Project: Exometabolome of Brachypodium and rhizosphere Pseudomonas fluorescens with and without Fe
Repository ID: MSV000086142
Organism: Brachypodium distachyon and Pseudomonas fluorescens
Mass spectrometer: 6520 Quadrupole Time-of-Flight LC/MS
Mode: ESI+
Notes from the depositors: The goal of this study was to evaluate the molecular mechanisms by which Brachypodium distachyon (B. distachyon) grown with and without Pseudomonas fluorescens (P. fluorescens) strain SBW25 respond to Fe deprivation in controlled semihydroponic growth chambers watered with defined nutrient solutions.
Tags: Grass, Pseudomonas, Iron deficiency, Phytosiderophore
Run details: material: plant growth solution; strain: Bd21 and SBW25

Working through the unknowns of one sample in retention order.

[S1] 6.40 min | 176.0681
	55.9347; 6
	56.9636; 11
	65.0377; 6 C5H5+
	72.9345; 6
	84.9588; 7
	85.0142; 6
	105.0701; 6
	116.9282; 6
	120.0416; 12
	122.0266; 9
	133.0511; 35 C8H7NO+•
	148.0552; 6
	150.9077; 6
	161.0453; 100 C9H7NO2+•
	162.0476; 10
	166.0249; 6
	170.9105; 6
	176.0676; 37 C10H10NO2+ (precursor)
What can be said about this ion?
Ion formula probably C10H10NO2+. Confidence 0.54.
Possible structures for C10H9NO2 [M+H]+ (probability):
- 4-methoxy-2h-isoquinolin-1-one, COc1c[nH]c(=O)c2ccccc12, p=0.13
- other, p=0.87

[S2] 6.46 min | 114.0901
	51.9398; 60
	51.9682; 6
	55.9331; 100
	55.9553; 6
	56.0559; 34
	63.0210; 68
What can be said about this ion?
Ion formula probably C6H12NO+. A better scan would help confirm this. Much of the strong signal is not assigned to this ion.

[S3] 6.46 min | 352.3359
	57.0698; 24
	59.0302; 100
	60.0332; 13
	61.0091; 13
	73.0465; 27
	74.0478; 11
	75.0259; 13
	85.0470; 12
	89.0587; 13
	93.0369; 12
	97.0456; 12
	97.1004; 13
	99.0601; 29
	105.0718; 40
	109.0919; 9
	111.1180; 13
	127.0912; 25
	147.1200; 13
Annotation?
Fragments with one fitting formula: 97.1004 C7H13+, 89.0587 C4H9O2+, 57.0698 C4H9+. Formula: undetermined. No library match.

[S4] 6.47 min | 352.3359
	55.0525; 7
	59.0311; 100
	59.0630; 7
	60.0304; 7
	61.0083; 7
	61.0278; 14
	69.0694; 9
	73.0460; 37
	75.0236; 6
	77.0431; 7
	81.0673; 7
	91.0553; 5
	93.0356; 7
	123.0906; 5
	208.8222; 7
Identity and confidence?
Fragments with one fitting formula: 69.0694 C5H9+, 61.0278 C2H5O2+. Formula: undetermined. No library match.

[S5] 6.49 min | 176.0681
	52.0286; 6
	56.9640; 23
	78.0448; 10 C6H6+•
	79.0401; 10 C5H5N+•
	93.0312; 10
	106.0421; 10
	116.0476; 18 C8H6N+ (loss of C2H4O2)
	120.0424; 10 C7H6NO+ (loss of C3H4O)
	132.0440; 22 C8H6NO+ (loss of C2H4O)
	133.0511; 100 C8H7NO+•
	133.1000; 3
	133.9125; 8
	134.0532; 10
	144.0436; 10 C9H6NO+ (loss of CH4O)
	161.0410; 8
Which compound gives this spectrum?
Ion formula probably C10H10NO2+. Confidence 0.65.

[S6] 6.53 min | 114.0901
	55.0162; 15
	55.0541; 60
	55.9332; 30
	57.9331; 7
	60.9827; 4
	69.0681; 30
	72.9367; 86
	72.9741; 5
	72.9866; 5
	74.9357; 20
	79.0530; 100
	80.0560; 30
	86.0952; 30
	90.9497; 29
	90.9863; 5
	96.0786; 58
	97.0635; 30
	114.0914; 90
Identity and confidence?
The ion is C6H12NO+. A better scan would help confirm this.

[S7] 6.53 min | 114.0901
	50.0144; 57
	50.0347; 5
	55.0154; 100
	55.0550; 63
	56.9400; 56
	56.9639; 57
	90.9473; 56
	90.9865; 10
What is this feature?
The ion is C6H12NO+. A better scan would help confirm this. Much of the strong signal is not assigned to this ion.

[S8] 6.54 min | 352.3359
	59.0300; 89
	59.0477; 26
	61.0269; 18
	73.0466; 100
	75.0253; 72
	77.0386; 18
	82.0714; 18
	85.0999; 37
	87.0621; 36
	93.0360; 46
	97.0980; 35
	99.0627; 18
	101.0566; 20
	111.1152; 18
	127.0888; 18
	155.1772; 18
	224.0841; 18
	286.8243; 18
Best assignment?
Fragments with one fitting formula: 111.1152 C8H15+, 85.0999 C6H13+, 77.0386 C6H5+, 61.0269 C2H5O2+, 59.0477 C3H7O+. Formula: undetermined. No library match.

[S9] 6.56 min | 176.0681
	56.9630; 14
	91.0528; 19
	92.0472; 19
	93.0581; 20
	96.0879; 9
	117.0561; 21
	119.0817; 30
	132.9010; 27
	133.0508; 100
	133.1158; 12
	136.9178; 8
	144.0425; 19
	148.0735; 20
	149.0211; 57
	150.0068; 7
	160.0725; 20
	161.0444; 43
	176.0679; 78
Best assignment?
Ion formula probably C10H10NO2+. A better scan would help confirm this.

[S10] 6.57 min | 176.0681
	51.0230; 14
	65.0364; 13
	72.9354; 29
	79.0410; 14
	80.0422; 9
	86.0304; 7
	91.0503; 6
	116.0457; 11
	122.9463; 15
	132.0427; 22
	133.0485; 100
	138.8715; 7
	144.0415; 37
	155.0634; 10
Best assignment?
Ion formula probably C10H10NO2+. A better scan would help confirm this. Much of the strong signal is not assigned to this ion.

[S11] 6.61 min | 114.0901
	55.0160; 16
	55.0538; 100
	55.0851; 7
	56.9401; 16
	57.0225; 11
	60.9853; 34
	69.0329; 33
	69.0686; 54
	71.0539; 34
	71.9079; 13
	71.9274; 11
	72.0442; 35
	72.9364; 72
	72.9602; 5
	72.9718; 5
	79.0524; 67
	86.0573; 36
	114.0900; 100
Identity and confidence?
Ion C6H12NO+, likely [M+H]+ of C6H11NO; structure open.

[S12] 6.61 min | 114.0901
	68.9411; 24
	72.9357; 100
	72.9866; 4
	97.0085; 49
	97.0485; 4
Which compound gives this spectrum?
The ion is C6H12NO+. A better scan would help confirm this. Much of the strong signal is not assigned to this ion.

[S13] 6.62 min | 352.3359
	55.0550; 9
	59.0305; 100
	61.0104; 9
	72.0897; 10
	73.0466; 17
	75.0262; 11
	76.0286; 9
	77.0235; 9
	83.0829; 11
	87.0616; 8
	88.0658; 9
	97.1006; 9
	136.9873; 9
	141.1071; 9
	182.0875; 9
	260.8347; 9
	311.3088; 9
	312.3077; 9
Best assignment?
Fragments with one fitting formula: 97.1006 C7H13+, 77.0235 C2H5O3+. Formula: undetermined. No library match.

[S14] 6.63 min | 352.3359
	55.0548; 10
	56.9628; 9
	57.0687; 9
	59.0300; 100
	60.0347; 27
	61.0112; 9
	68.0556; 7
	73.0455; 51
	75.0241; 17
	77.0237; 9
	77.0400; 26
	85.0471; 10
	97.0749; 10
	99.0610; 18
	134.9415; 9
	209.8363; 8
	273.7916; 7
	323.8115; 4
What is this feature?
Fragments with one fitting formula: 97.0749 C5H9N2+, 77.0237 C2H5O3+, 57.0687 C4H9+, 55.0548 C4H7+. Formula: undetermined. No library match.

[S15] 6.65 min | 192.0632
	56.9664; 19
	80.0245; 39 C5H4O+•
	82.0644; 19
	107.0480; 59 C7H7O+ (loss of C3H3NO2)
	111.0422; 19 C6H7O2+ (loss of C4H3NO)
	120.0430; 88 C7H6NO+ (loss of C3H4O2)
	121.0271; 100 C7H5O2+ (loss of C3H5NO)
	122.0306; 37
	135.0429; 47 C8H7O2+ (loss of C2H3NO)
	135.0786; 40
	137.0055; 20
	147.0210; 19
	152.0591; 21
	162.0526; 83 C9H8NO2+ (loss of CH2O)
	163.0619; 19 C9H9NO2+•
	176.8772; 20
	176.8965; 19
	192.0606; 19
Best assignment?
Ion C10H10NO3+, likely [M+H]+ of C10H9NO3; structure open. A better scan would help confirm this. Confidence 0.72.

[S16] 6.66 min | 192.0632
	53.0385; 13 C4H5+
	55.0173; 28 C3H3O+
	58.9933; 14
	59.0180; 8
	65.0388; 100 C5H5+
	72.9360; 13
	74.9282; 14
	77.0373; 15 C6H5+
	79.0528; 26 C6H7+
	88.9629; 14
	92.0479; 31 C6H6N+
	93.0322; 27 C6H5O+ (loss of C4H5NO2)
	105.0699; 14 C8H9+ (loss of C2HNO3)
	107.0490; 34 C7H7O+ (loss of C3H3NO2)
	121.0295; 27
	122.0283; 9
	132.0774; 11
	142.8403; 7
Identity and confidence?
Ion C10H10NO3+, likely [M+H]+ of C10H9NO3; structure open. A better scan would help confirm this. Confidence 0.74.

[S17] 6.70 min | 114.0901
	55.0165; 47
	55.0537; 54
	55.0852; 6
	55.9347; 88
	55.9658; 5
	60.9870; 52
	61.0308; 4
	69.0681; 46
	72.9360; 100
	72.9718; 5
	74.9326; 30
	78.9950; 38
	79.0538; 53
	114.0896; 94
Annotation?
The ion is C6H12NO+. A better scan would help confirm this. Much of the strong signal is not assigned to this ion.

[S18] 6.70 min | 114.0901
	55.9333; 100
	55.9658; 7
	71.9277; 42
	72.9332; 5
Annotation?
Likely inorganic or metal-containing ion. Confidence 0.80.

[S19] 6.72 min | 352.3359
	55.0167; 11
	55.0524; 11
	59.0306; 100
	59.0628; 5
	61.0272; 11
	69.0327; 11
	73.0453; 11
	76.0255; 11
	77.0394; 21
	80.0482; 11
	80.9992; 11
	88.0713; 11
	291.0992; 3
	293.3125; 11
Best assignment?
Fragments with one fitting formula: 80.0482 C5H6N+, 61.0272 C2H5O2+, 55.0167 C3H3O+. Formula: undetermined. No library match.

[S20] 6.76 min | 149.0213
	55.0555; 5
	60.9848; 22
	64.9244; 20
	65.0377; 67 C5H5+ (loss of C3O3)
	65.0716; 3
	69.1024; 9
	72.9357; 22
	77.0374; 100 C6H5+ (loss of C2O3)
	80.9900; 21
	91.0515; 24
	124.0521; 5
Which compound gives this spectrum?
Ion formula probably C8H5O3+. A better scan would help confirm this. Confidence 0.82.

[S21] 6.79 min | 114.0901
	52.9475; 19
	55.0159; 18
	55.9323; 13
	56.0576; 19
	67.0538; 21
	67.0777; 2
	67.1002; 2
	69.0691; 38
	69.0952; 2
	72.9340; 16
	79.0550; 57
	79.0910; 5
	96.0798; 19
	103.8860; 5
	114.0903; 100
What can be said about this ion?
Ion C6H12NO+, likely [M+H]+ of C6H11NO; structure open.

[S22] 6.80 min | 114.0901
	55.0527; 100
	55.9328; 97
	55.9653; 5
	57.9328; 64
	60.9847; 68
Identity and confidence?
The ion is C6H12NO+. A better scan would help confirm this. Much of the strong signal is not assigned to this ion.

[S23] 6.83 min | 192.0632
	55.0541; 9 C4H7+
	56.9633; 9
	65.0374; 10 C5H5+
	72.9354; 18
	73.0279; 9 C3H5O2+
	73.9360; 10
	89.0591; 9
	95.0854; 9
	107.0488; 18 C7H7O+ (loss of C3H3NO2)
	120.0421; 28
	121.0268; 100 C7H5O2+ (loss of C3H5NO)
	123.0760; 9
	135.0421; 26 C8H7O2+ (loss of C2H3NO)
	146.0600; 9
	147.1148; 9
	162.0520; 38
	163.0571; 10
	192.0619; 11 C10H10NO3+ (precursor)
What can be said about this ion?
Ion formula probably C10H10NO3+. Confidence 0.59.

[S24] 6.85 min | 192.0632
	60.9846; 15
	65.0379; 98 C5H5+
	66.0407; 43
	70.9396; 15
	71.9269; 12
	71.9508; 16
	72.9367; 29
	77.0364; 14
	79.0523; 22
	92.0478; 15 C6H6N+
	93.0357; 14
	93.0689; 15 C7H9+ (loss of C3HNO3)
	102.0335; 23 C7H4N+ (loss of C3H6O3)
	107.0491; 14 C7H7O+ (loss of C3H3NO2)
	121.0266; 100 C7H5O2+ (loss of C3H5NO)
	122.0319; 14
	131.0787; 15
	162.0519; 16
What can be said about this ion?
Ion C10H10NO3+, likely [M+H]+ of C10H9NO3; structure open. A better scan would help confirm this. Confidence 0.76.

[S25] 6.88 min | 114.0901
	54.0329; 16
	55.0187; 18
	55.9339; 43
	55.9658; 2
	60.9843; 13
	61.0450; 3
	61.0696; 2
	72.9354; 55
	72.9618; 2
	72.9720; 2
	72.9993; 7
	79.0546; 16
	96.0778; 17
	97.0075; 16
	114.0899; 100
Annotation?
The ion is C6H12NO+. A better scan would help confirm this.
